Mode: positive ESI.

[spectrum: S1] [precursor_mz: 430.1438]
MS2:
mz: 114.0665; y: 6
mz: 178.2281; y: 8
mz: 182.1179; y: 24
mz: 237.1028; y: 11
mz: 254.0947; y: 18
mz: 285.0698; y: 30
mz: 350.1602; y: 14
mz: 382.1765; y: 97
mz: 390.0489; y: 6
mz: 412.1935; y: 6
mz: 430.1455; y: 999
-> Peaks explained: 382.1765 C21H24N3O4+, 285.0698 C15H13N2O2S+, 237.1028 C15H13N2O+, 182.1179 C10H16NO2+. C21H24N3O5S+; most likely C21H23N3O5S as [M+H]+. No structure assigned. Estimated probability 0.81. Energy setting: 15.
Ranked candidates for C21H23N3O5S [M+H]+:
O=C(O)COCCN1CCN(C2=Nc3ccc(O)cc3S(=O)c3ccccc32)CC1 (in silico) (0.17)
none of these (0.83)

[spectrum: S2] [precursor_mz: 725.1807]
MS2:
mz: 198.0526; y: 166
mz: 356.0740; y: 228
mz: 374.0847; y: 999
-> Best ion formula, uncertain: C32H34N2NaO16+. A better scan would help confirm this. Estimated probability 0.83. Energy setting: 20.

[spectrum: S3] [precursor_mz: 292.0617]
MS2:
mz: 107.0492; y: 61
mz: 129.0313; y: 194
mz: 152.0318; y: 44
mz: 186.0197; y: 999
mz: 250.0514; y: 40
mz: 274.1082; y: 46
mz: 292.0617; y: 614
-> C12H15NNaO4S+; most likely C12H15NO4S as [M+Na]+. No structure assigned. Class: Carboxylic acids and derivatives. A better scan would help confirm this. Estimated probability 0.91. Energy setting: 25.
Ranked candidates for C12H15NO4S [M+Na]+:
CC(=O)NC(CSCc1ccc(O)cc1)C(=O)O (0.16)
CC(=O)NC(CSCc1ccccc1O)C(=O)O (in silico) (0.03)
none of these (0.81)

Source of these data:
Study organism: Homo sapiens
Data set: Recurrent unidentified spectra of human urine (consensus spectra)
